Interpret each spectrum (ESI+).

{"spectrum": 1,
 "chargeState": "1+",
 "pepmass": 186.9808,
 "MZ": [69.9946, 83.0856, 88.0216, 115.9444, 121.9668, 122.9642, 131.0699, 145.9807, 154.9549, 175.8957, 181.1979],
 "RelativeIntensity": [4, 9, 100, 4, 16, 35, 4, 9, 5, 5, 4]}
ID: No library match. No formula scored well. Losses from the precursor: CH2O2 + H2O to 122.9642. It comes off at 540 s.

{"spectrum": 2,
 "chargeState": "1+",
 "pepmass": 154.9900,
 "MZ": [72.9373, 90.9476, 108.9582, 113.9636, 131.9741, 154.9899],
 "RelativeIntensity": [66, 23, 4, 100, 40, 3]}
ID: Reads as inorganic or metal-containing ion. It comes off at 538 s.

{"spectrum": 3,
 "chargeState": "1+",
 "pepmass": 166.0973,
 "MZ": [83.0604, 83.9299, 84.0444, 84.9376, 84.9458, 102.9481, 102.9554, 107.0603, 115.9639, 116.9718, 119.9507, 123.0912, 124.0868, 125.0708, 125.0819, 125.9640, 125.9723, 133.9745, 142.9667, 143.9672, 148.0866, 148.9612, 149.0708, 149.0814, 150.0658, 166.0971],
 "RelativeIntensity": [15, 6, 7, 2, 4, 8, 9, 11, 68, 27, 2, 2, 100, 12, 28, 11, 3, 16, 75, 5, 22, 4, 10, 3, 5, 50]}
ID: Likely formula C8H11N3O ([M+H]+, ion C8H12N3O+). It comes off at 537 s.

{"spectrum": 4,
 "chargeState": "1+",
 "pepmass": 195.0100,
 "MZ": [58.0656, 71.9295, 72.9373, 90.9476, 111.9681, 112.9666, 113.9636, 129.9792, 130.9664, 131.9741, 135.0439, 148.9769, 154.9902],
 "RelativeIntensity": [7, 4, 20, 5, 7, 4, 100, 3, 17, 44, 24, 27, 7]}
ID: Reads as inorganic or metal-containing ion. It comes off at 542 s.

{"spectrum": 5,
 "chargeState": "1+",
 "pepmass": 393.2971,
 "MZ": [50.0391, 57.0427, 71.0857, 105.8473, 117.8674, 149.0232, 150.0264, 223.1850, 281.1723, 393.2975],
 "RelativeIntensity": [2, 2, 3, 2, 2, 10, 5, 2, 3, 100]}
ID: Ion formula C22H42NaO4+; adduct and structure open. It comes off at 543 s.

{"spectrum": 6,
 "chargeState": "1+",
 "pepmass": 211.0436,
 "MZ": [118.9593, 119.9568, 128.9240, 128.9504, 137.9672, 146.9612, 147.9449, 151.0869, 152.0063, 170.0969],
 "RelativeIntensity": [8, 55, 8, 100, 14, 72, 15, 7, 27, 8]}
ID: Reads as inorganic or metal-containing ion. It comes off at 538 s.

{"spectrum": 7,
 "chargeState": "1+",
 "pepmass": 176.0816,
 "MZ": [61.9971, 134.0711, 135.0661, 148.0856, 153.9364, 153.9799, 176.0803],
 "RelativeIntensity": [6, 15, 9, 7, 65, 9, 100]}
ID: Ion formula C9H10N3O+; adduct and structure open. A better scan would help confirm this. It comes off at 537 s.

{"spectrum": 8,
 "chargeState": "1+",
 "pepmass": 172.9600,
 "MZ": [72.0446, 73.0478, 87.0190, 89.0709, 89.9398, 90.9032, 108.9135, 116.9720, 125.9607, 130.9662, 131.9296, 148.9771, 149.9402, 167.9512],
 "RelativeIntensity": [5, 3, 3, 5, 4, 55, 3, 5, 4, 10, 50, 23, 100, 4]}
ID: Reads as inorganic or metal-containing ion. It comes off at 540 s.

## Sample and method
Organism or sample type: Mus musculus
MS platform: Q Exactive
This injection: material: stool; method: C18 reverse phase, positive mode, Q Exactive; strain: C57BL/6N; treatment: MV; extract: methanol-water (1:1); latitude and longitude as deposited: 42.06 N, 87.67 W; time: post stress; sleep: sleep deprivation
Title: ONR Primary - Stool
Accession: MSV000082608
